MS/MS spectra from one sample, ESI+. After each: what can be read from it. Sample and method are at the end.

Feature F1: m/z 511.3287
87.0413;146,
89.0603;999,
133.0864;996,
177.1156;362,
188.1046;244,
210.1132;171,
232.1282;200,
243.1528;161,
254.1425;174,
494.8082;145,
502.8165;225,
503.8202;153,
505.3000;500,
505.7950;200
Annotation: Ion formula probably C28H47O8+. A better scan would help confirm this. Observed at 3.5 min.

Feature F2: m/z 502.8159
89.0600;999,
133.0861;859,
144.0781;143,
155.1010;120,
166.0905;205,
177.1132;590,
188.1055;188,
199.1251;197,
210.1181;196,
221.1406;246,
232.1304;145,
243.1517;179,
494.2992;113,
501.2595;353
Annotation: Small ions: 89.0600 C4H9O2+. No confident formula. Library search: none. Observed at 3.5 min.

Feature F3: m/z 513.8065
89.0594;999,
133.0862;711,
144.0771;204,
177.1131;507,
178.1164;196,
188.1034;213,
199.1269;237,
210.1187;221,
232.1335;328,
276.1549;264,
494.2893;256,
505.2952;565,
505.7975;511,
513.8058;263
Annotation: Small ions: 89.0594 C4H9O2+. No confident formula. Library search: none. Observed at 3.5 min.

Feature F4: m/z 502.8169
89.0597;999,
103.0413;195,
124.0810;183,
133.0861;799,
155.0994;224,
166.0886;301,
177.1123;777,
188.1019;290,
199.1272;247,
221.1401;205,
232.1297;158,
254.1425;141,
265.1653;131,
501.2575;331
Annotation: Small ions: 89.0597 C4H9O2+. No confident formula. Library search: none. Observed at 3.5 min.

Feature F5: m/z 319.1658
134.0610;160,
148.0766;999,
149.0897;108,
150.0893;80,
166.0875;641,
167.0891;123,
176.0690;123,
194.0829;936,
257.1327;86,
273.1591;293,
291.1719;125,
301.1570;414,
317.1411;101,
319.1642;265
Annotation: Mass differences fit CH2O2 to 273.1591. Ion formula probably C17H23N2O4+. A better scan would help confirm this. Observed at 3.5 min.

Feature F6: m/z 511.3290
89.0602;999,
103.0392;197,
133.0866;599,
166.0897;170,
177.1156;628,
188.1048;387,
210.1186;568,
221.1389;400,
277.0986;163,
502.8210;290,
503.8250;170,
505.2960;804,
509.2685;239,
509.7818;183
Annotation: Ion formula probably C28H47O8+. A better scan would help confirm this. Much of the strong signal is not assigned to this ion. Observed at 3.5 min.

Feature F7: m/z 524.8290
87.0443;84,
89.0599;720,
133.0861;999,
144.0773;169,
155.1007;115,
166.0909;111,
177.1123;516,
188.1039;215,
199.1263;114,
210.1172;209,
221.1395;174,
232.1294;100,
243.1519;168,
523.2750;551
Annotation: Small ions: 89.0599 C4H9O2+, 87.0443 C4H7O2+. No confident formula. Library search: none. Observed at 3.5 min.

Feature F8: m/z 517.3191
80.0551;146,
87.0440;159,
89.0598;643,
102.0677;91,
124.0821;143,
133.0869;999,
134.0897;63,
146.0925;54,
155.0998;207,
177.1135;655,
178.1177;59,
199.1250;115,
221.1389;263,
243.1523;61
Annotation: Peaks explained: 221.1389 C10H21O5+, 89.0598 C4H9O2+, 87.0440 C4H7O2+. Ion formula probably C23H49O12+. Observed at 3.5 min.

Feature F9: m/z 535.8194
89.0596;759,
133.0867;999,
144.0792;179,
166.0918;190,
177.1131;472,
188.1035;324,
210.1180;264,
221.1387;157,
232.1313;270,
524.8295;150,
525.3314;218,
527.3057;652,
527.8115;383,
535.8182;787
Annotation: Small ions: 89.0596 C4H9O2+. No confident formula. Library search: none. Observed at 3.5 min.

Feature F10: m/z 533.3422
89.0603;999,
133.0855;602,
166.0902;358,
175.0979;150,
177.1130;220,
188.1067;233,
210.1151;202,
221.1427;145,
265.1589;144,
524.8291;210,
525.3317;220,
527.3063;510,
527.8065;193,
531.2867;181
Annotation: Small ions: 89.0603 C4H9O2+. No confident formula. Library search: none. Observed at 3.5 min.

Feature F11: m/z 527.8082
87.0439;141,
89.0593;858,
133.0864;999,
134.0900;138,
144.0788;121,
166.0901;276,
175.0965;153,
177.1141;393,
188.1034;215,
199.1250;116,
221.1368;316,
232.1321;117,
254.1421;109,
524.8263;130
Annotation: Small ions: 89.0593 C4H9O2+, 87.0439 C4H7O2+. No confident formula. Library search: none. Observed at 3.5 min.

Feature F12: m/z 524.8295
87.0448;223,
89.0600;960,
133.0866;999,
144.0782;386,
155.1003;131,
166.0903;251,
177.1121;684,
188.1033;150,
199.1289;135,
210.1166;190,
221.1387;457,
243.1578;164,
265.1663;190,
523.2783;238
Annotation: Small ions: 89.0600 C4H9O2+, 87.0448 C4H7O2+. No confident formula. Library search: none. Observed at 3.5 min.

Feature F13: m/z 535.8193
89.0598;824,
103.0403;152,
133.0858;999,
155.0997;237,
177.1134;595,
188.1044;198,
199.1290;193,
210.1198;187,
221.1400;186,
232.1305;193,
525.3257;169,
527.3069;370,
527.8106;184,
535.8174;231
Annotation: Small ions: 89.0598 C4H9O2+. No confident formula. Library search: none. Observed at 3.5 min.

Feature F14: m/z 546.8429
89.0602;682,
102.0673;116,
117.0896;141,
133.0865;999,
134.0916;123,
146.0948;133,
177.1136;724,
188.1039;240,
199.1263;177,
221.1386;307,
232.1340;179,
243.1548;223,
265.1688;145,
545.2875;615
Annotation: Small ions: 89.0602 C4H9O2+. No confident formula. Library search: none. Observed at 3.5 min.

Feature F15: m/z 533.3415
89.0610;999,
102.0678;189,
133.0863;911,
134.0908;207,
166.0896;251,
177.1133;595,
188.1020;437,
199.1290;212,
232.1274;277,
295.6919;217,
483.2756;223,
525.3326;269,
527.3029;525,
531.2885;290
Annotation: No confident formula. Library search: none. Observed at 3.5 min.

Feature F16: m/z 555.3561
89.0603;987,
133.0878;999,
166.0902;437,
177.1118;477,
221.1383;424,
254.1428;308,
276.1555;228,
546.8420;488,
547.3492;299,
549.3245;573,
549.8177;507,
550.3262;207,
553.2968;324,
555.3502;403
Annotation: Ion formula probably C30H51O9+. A better scan would help confirm this. Much of the strong signal is not assigned to this ion. Observed at 3.6 min.

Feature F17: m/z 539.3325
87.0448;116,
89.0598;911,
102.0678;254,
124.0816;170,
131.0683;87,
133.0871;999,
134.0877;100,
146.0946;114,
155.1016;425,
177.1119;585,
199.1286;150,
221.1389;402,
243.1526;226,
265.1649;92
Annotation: Small ions: 89.0598 C4H9O2+, 87.0448 C4H7O2+. No confident formula. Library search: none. Observed at 3.6 min.

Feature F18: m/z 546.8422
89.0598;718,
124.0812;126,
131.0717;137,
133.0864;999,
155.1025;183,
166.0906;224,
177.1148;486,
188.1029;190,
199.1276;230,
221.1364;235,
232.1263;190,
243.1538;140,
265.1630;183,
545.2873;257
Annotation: Small ions: 89.0598 C4H9O2+. No confident formula. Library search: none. Observed at 3.6 min.

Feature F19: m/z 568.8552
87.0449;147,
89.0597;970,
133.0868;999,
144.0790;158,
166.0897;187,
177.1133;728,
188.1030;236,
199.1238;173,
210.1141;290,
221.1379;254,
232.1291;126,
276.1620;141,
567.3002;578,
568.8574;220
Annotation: Small ions: 89.0597 C4H9O2+, 87.0449 C4H7O2+. No confident formula. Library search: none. Observed at 3.6 min.

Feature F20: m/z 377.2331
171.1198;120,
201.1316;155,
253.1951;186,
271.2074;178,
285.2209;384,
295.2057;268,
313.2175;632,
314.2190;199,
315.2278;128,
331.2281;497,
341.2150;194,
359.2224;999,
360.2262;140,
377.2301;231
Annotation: Mass differences fit H2O to 359.2224, CH2O2 to 331.2281, CH2O2 + H2O to 313.2175. The ion is C22H33O5+. A better scan would help confirm this. Observed at 3.6 min.

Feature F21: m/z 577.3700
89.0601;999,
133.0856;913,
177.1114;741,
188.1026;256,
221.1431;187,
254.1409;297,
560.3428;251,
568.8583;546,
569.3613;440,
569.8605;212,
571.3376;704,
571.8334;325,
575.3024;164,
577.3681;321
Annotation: Mass differences fit NH3 to 560.3428. Small ions: 89.0601 C4H9O2+. No confident formula. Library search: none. Observed at 3.6 min.

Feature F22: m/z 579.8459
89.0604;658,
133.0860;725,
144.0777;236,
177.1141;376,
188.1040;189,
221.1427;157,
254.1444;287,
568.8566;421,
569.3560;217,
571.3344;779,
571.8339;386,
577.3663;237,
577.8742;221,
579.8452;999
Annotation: Small ions: 89.0604 C4H9O2+. No confident formula. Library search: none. Observed at 3.6 min.

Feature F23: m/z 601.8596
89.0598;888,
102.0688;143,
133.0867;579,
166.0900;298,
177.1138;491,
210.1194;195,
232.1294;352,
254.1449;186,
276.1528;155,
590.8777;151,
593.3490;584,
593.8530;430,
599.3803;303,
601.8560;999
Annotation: Small ions: 89.0598 C4H9O2+. No confident formula. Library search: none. Observed at 3.6 min.

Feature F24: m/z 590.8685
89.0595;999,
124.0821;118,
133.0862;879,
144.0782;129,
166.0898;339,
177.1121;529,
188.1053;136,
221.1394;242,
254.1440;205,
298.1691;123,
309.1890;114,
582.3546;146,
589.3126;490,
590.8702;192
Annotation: Small ions: 89.0595 C4H9O2+. No confident formula. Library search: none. Observed at 3.6 min.

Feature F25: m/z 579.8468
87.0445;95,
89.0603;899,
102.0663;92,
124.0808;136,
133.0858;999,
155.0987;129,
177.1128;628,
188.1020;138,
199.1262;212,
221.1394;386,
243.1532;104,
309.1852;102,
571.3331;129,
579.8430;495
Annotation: Small ions: 89.0603 C4H9O2+, 87.0445 C4H7O2+. No confident formula. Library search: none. Observed at 3.6 min.

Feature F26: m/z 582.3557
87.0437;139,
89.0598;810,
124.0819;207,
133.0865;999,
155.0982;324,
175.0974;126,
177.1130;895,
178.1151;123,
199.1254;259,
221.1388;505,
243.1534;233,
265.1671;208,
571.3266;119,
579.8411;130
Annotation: Small ions: 89.0598 C4H9O2+, 87.0437 C4H7O2+. No confident formula. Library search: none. Observed at 3.6 min.

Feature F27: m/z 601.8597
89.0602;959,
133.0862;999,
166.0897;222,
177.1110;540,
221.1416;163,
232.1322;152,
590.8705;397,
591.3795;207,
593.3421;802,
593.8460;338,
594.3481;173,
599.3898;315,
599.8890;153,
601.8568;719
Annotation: Small ions: 89.0602 C4H9O2+. No confident formula. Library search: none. Observed at 3.6 min.

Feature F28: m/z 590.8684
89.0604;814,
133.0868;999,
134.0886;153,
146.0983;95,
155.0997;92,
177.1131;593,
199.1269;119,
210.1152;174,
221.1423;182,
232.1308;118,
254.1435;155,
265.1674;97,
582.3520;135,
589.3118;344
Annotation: Small ions: 89.0604 C4H9O2+. No confident formula. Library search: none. Observed at 3.6 min.

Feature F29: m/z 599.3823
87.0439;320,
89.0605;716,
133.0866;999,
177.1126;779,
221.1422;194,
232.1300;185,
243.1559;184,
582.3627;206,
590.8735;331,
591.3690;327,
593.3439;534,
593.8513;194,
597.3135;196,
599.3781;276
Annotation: Small ions: 89.0605 C4H9O2+, 87.0439 C4H7O2+. No confident formula. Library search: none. Observed at 3.6 min.

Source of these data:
Sample origin: Homo sapiens
Acquired on: maXis impact HD
This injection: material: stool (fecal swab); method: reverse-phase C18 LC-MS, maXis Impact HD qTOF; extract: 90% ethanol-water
Project: American Gut Phase 1 - Metabolomics
